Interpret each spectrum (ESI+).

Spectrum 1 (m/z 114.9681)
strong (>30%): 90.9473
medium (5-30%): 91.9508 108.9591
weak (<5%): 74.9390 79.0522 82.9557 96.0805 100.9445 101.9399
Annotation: Likely inorganic or metal-containing ion. Confidence 0.80. Retention 6.9 min.

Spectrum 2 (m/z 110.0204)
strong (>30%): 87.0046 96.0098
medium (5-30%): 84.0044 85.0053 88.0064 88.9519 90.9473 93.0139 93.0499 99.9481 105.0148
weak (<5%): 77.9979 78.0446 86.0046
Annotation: Probably not a sample metabolite as such: magnesium adduct ion, MgC2H4N3O+. Confidence 0.92. Retention 7.0 min.

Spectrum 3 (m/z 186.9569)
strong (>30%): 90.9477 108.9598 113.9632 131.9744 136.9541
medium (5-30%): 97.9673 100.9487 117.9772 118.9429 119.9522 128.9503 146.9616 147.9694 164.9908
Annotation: Likely inorganic or metal-containing ion. Confidence 0.80. Retention 6.9 min.

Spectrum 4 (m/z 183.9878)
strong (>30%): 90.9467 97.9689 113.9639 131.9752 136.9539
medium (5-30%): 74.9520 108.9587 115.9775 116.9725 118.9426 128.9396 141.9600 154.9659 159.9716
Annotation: Likely inorganic or metal-containing ion. Confidence 0.80. Retention 7.0 min.

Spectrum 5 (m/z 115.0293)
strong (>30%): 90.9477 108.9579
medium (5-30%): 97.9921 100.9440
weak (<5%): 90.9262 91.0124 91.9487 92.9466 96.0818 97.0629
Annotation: Likely inorganic or metal-containing ion. Confidence 0.80. Retention 6.8 min.

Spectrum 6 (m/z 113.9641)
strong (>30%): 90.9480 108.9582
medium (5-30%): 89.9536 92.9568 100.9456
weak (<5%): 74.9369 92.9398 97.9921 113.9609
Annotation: Likely inorganic or metal-containing ion. Confidence 0.80. Retention 7.0 min.

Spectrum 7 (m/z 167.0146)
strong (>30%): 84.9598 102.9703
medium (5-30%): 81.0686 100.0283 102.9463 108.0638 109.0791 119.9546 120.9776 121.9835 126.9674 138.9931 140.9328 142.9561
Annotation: Probably not a sample metabolite as such: calcium adduct ion, CaC5H7N2O2+. Confidence 0.83. Retention 6.7 min.

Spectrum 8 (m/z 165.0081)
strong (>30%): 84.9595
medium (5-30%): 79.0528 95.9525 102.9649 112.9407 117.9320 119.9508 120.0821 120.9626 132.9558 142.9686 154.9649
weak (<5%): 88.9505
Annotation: Precursor loses C2H7N to 119.9508. Formula: undetermined. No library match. Retention 6.8 min.

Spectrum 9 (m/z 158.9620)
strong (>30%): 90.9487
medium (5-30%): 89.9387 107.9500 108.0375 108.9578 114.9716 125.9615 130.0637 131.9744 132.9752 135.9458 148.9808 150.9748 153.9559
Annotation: Likely inorganic or metal-containing ion. Confidence 0.80. Retention 7.0 min.

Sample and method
Organism: Mus musculus
MS platform: maXis
Run details: material: heart tissue; health: chronic Trypanosoma cruzi infection (Chagas disease)
Title: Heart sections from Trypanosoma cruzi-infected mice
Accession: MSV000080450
